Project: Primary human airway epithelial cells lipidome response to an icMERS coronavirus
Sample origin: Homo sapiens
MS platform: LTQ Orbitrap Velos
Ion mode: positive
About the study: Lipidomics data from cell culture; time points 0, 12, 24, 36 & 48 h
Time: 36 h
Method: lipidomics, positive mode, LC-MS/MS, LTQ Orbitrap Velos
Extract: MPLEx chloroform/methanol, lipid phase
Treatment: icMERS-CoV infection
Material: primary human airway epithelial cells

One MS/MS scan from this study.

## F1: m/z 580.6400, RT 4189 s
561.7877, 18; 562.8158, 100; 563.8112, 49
Likely inorganic or metal-containing ion. Confidence 0.80.
